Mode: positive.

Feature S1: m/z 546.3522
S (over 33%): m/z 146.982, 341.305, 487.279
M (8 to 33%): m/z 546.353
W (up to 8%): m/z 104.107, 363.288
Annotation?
Probably LPC 18:0, C26H54NO7P, as [M+Na]+. Retention time: 527 s.
Annotated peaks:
546.353 C26H54NNaO7P+ precursor
487.279 C23H45NaO7P+ (loss of C3H9N)
341.305 C21H41O3+
146.982 C2H5NaO4P+

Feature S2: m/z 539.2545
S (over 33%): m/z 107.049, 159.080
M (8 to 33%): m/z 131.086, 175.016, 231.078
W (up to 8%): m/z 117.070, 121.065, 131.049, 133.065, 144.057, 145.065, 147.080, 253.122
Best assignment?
Fragments with one fitting formula: 131.086 C10H11+, 107.049 C7H7O+. Candidate ion formulas, none certain: C31H40O6P+ (98% of fragment height). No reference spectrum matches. Retention time: 537 s.

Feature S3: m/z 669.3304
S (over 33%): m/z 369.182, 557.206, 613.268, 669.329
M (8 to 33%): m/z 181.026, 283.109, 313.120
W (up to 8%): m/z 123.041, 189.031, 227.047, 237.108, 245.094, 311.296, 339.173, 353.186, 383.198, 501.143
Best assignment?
Mass differences fit C4H8 to 613.268. Candidate ion formulas, none certain: C41H46N2NaO5+ (98% of fragment height). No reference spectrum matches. Retention time: 539 s.

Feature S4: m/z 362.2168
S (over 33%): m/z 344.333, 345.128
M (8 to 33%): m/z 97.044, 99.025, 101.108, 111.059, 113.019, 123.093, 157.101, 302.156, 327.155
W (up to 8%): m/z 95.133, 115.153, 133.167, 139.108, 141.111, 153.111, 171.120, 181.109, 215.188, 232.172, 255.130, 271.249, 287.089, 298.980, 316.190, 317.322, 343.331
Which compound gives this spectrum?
The ion is C17H32NO7+. This scan alone may not settle the call. Retention time: 541 s.

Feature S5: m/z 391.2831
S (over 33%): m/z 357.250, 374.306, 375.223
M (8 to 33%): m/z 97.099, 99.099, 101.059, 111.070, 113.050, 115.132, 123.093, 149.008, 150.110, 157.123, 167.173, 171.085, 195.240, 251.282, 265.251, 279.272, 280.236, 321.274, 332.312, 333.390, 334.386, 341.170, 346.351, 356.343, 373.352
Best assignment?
Ion formula probably C24H39O4+. Retention time: 545 s.

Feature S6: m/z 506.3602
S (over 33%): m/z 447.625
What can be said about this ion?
The ion is C26H53NO6P+. This scan alone may not settle the call. Retention time: 548 s.

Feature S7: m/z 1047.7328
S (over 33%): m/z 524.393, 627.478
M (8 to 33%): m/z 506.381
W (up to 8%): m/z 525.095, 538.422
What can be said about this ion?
The ion is C52H109N2O14P2+. This scan alone may not settle the call. Much of the strong signal is not assigned to this ion. Retention time: 549 s.

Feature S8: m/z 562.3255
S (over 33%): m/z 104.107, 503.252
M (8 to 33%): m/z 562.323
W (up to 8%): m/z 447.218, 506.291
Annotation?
A weak lead: LPC 18:0, C26H54NO7P, [M+K]+. Retention time: 553 s.
Annotated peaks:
562.323 C26H54KNO7P+ precursor
503.252 C23H45KO7P+ (loss of C3H9N)
104.107 C5H14NO+

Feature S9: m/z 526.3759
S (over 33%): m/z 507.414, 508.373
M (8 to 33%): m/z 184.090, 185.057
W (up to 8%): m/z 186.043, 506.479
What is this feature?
Ion formula probably C26H55NO7P+. The selected precursor is its M+2 isotope peak. Retention time: 554 s.

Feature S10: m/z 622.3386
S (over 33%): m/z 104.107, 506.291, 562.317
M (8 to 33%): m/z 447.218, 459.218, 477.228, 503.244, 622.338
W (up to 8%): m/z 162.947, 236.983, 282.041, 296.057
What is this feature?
Mass differences fit C2H4O2 to 562.317. Fragments with one fitting formula: 104.107 C5H14NO+. Possible markers: 104.107 (choline). Formula: undetermined. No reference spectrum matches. Retention time: 555 s.

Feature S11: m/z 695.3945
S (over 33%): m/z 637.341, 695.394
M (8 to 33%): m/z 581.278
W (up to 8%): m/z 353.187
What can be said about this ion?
Candidate ion formulas, none certain: C32H59N2O14+ (87% of fragment height). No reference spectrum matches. Retention time: 559 s.

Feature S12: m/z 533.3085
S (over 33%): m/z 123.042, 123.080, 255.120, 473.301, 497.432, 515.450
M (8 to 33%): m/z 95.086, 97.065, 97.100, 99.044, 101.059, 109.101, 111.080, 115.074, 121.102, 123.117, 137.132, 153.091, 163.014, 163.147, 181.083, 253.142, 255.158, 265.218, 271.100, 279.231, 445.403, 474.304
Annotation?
Ion formula probably C30H45O8+. This scan alone may not settle the call. Retention time: 566 s.

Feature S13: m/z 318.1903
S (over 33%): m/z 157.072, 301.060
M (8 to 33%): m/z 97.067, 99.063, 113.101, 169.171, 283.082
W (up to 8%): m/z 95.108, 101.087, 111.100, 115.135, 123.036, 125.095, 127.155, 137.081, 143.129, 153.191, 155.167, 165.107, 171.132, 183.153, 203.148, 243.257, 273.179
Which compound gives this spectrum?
The ion is C15H28NO6+. This scan alone may not settle the call. Much of the strong signal is not assigned to this ion. Retention time: 584 s.

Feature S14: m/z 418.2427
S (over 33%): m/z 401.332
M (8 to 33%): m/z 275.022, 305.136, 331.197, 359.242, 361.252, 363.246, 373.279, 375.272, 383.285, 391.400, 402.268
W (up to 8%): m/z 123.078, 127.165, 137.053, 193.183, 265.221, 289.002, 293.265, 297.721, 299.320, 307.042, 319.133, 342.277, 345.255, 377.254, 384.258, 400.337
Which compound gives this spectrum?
Ion formula probably C20H36NO8+. This scan alone may not settle the call. Much of the strong signal is not assigned to this ion. Retention time: 592 s.

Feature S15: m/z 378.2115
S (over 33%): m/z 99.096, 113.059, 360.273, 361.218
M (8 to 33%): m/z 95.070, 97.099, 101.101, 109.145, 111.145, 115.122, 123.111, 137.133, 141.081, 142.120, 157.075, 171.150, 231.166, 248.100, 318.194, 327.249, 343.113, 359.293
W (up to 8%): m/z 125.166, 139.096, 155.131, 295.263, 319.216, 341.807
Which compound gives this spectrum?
Fragments with one fitting formula: 171.150 C9H19N2O+, 137.133 C10H17+. Formula: undetermined. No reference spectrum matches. Retention time: 594 s.

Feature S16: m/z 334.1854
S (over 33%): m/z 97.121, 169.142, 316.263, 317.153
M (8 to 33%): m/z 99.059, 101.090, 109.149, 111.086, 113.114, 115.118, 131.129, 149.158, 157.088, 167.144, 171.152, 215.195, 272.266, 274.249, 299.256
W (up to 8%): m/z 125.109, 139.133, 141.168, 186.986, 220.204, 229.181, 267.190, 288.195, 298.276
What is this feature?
The ion is C15H28NO7+. This scan alone may not settle the call. Much of the strong signal is not assigned to this ion. Retention time: 594 s.

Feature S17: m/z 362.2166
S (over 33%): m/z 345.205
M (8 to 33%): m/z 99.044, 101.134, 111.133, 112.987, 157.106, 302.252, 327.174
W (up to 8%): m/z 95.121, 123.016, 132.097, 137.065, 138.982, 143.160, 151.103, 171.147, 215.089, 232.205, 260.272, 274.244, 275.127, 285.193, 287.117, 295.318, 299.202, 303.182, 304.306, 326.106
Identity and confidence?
The ion is C17H32NO7+. This scan alone may not settle the call. Retention time: 612 s.

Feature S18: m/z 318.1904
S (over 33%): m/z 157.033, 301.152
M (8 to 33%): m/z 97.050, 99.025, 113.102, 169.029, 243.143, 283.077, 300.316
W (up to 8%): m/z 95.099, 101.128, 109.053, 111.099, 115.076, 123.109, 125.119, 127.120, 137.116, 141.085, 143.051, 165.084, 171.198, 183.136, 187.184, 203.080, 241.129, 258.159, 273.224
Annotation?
The ion is C15H28NO6+. This scan alone may not settle the call. Retention time: 614 s.

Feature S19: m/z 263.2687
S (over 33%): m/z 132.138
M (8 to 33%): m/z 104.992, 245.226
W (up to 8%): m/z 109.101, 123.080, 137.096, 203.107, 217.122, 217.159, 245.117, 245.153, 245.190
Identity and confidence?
Ion formula probably C14H35N2O2+. Retention time: 615 s.
Annotated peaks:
132.138 C7H18NO+

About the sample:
Mass spectrometer: LTQ Velos ETD
Run type: pooled QC
Method: LC-MS/MS lipidomics positive mode
Study: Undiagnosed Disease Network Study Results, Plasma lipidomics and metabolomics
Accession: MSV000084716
